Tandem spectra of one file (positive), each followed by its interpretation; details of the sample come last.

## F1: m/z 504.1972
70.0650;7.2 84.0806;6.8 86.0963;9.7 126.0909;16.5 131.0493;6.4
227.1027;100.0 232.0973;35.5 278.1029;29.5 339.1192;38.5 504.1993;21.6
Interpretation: Formula candidates: C24H30N3O9+ (score 0.52, explains 90%). The first would be C24H29N3O9 as [M+H]+. Under C24H30N3O9+: fragment formulas: 339.1192 C15H19N2O7+, 278.1029 C14H16NO5+, 232.0973 C13H14NO3+, 227.1027 C10H15N2O4+, 131.0493 C9H7O+, 126.0909 C7H12NO+, 86.0963 C5H12N+, 84.0806 C5H10N+, 70.0650 C4H8N+. Elutes at 3.7 min.

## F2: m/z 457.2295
70.0651;19.1[C4H8N+] 86.0963;26.5[C5H12N+] 116.0705;100.0[C5H10NO2+] 128.1069;75.1[C7H14NO+] 156.1018;20.0[C8H14NO2+]
159.0764;5.9[C6H11N2O3+] 187.0713;5.5[C7H11N2O4+] 196.0603;7.7[C9H10NO4+] 227.1391;7.0[C11H19N2O3+] 231.0976;16.9[C9H15N2O5+]
Interpretation: Best ion formula, uncertain: C20H33N4O8+. Estimated probability 0.51. Elutes at 3.7 min.

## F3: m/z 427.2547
70.0648;91.7[C4H8N+] 86.0962;24.1[C5H12N+] 127.0864;26.1[C6H11N2O+] 128.1066;39.8[C7H14NO+] 139.1227;42.7[C8H15N2+]
167.1175;20.6[C9H15N2O+] 185.1281;20.2[C9H17N2O2+] 195.1125;47.5[C10H15N2O2+] 213.1235;19.8[C10H17N2O3+] 215.1391;100.0[C10H19N2O3+]
Interpretation: Likely formula C20H34N4O6 ([M+H]+, ion C20H35N4O6+). Class: Polypeptides. Estimated probability 0.87. Elutes at 3.7 min.
Candidates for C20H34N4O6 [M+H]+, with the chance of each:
- CC(=O)NC(CC(C)C)C(=O)NCC(=O)N1CCCC1C(=O)NC(C(=O)O)C(C)C (in silico), p=0.12
- none of these, p=0.88

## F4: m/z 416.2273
70.0648;10.1[C4H8N+] 77.0270;5.7 81.0690;6.1[C6H9+] 86.0962;15.4[C5H12N+] 102.0906;5.6[C5H12NO+]
115.0389;6.6[C5H7O3+] 123.1164;23.0[C9H15+] 145.0492;13.9[C6H9O4+] 202.1073;100.0[C9H16NO4+] 269.0747;7.1
Interpretation: Likely formula C20H33NO8 ([M+H]+, ion C20H34NO8+). This scan alone may not settle the call. Estimated probability 0.72. Elutes at 3.7 min.
Candidates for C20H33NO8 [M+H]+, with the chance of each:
- COC(=O)CCC(=O)OCCN1C(C)(C)CC(OC(=O)CCC(=O)O)CC1(C)C (in silico), p=0.10
- none of these, p=0.90

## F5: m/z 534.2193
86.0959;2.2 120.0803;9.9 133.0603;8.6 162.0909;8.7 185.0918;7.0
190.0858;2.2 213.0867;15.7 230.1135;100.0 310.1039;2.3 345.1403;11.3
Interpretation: Fragments with one fitting formula: 120.0803 C8H10N+. Elutes at 3.7 min.

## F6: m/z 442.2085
70.0648;100.0[C4H8N+] 86.0961;10.3[C5H12N+] 102.0911;5.6[C5H12NO+] 110.0711;35.8[C5H8N3+] 127.0865;7.0[C6H11N2O+]
155.0815;18.1[C7H11N2O2+] 197.0921;15.5[C9H13N2O3+] 212.1030;13.0[C9H14N3O3+] 254.1134;14.4[C11H16N3O4+] 343.1981;22.1
Interpretation: Best ion formula, uncertain: C22H28N5O5+. Estimated probability 0.84. Elutes at 3.7 min.

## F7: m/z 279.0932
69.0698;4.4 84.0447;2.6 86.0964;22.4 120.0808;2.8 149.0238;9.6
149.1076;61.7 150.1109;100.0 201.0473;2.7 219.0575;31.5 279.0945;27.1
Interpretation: Fragments with one fitting formula: 149.1076 C9H13N2+, 86.0964 C5H12N+. Often a marker: 86.0964 (leucine or isoleucine immonium); isomers are possible. Elutes at 3.8 min.

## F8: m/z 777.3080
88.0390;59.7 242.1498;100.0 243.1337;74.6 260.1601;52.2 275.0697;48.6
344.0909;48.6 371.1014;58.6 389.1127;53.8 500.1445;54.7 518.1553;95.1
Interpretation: Fragments with one fitting formula: 88.0390 C3H6NO2+. Elutes at 3.8 min.

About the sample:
Organism: Amycolatopsis japonicum
Acquired on: Orbitrap ID-X
Preparation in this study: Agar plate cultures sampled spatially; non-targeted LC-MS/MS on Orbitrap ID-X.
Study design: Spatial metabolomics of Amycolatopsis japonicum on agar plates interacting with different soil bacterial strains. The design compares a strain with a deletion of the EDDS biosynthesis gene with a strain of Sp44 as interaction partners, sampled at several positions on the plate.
Setting: agar plate
Title: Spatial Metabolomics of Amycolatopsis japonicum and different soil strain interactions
Keywords: Amycolatopsis japonicum, Soil bacteria, Metabolic interaction
Accession: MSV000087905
